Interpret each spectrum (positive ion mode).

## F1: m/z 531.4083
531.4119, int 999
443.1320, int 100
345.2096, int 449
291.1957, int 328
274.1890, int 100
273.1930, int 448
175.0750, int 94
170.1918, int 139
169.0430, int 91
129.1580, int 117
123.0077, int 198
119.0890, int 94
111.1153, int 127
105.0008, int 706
Likely CCCCCCCCCCCCOC(=O)CCSCCC(=O)OCCCCCCC(O)CCCCC or a close isomer (C30H58O5S, [M+H]+). Likely class: Carboxylic acids and derivatives. Retention time: 8.9 min.
Candidates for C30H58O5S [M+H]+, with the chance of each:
  0.20 Didodecyl 3,3'-sulphinylbispropionate, CCCCCCCCCCCCOC(=O)CC[S+]([O-])CCC(=O)OCCCCCCCCCCCC
  0.16 CCCCCCCCCCCCOC(=O)CCSCCC(=O)OCCCCCCC(O)CCCCC
  0.64 something else
Peaks:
  531.4119 = precursor
  345.2096 = C18H33O4S+ (loss of C12H26O)
  291.1957 = C18H27O3+
  175.0750 = C11H11O2+
  119.0890 = C6H15S+
  105.0008 = C3H5O2S+

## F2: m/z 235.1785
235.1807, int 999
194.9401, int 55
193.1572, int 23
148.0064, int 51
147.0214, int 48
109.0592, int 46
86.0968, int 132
Tentative composition C14H23N2O+. This scan alone may not settle the call. Retention time: 9.0 min.

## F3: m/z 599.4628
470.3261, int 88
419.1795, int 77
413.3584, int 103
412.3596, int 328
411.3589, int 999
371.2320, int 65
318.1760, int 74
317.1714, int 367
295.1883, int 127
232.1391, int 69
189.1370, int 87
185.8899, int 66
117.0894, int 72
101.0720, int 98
Tentative composition C38H63O5+. This scan alone may not settle the call. Retention time: 9.0 min.
Candidates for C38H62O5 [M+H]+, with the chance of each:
  0.10 CCC(CCC(C)C1CCC2C3C(=O)C=C4CC(OC(=O)CCCCCCCC(=O)O)CCC4(C)C3CCC12C)C(C)C (in silico)
  0.90 something else
Peaks:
  411.3589 = C29H47O+ (loss of C9H16O4)
  295.1883 = C17H27O4+

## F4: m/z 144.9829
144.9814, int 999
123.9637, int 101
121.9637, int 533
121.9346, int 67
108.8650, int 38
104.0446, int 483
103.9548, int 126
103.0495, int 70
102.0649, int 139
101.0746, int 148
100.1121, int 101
Unknown. Retention time: 9.0 min.

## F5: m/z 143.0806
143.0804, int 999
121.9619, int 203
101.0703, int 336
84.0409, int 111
Likely formula C6H10N2O2 ([M+H]+, ion C6H11N2O2+). Retention time: 9.2 min.
Peaks:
  143.0804 = precursor
  101.0703 = C4H9N2O+ (loss of C2H2O)

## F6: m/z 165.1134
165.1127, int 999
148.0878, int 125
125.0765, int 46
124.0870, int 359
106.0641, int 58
Tentative composition C8H13N4+. This scan alone may not settle the call. Retention time: 9.3 min.
Peaks:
  165.1127 = precursor
  148.0878 = C8H10N3+ (loss of NH3)
  124.0870 = C6H10N3+ (loss of C2H3N)
  106.0641 = C7H8N+ (loss of CH5N3)

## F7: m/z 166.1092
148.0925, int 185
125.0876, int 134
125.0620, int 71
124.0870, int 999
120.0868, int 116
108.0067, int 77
Tentative composition C7H12N5+. This scan alone may not settle the call. Retention time: 9.3 min.
Peaks:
  124.0870 = C6H10N3+ (loss of CH2N2)

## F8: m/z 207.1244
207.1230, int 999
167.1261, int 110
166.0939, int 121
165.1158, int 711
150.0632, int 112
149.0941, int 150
Tentative composition C10H15N4O+. This scan alone may not settle the call. Retention time: 9.4 min.

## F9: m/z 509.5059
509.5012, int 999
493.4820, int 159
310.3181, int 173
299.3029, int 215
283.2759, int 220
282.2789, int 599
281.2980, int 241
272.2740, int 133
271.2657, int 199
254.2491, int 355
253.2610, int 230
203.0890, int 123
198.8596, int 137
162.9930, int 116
Tentative composition C32H65N2O2+. This scan alone may not settle the call. Retention time: 9.5 min.

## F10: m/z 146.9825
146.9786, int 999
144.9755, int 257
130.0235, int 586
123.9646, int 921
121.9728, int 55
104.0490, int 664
Likely inorganic or metal-containing ion. This scan alone may not settle the call. Retention time: 9.5 min.

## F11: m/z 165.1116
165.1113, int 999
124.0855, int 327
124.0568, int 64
Tentative composition C6H14N4Na+. This scan alone may not settle the call. Retention time: 9.6 min.
Peaks:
  165.1113 = precursor
  124.0855 = C4H11N3Na+ (loss of C2H3N)

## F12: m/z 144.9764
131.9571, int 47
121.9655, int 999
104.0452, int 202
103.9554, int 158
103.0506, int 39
Likely inorganic or metal-containing ion. Retention time: 9.6 min.

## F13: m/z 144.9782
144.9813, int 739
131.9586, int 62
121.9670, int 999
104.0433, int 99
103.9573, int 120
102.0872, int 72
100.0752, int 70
Likely inorganic or metal-containing ion. This scan alone may not settle the call. Retention time: 9.7 min.

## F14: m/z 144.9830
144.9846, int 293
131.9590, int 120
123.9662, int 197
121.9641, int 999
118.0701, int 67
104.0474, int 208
Tentative composition C5H2N2NaS+. This scan alone may not settle the call. Much of the strong signal is not assigned to this ion. Retention time: 9.7 min.

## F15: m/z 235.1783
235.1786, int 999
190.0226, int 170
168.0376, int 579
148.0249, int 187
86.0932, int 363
Tentative composition C14H23N2O+. This scan alone may not settle the call. Much of the strong signal is not assigned to this ion. Retention time: 9.7 min.

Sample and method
Organism: Homo sapiens
Instrument: maXis
Preparation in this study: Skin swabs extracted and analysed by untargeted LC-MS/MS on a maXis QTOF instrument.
Clinical group: psoriasis
Material: skin swab
Dataset: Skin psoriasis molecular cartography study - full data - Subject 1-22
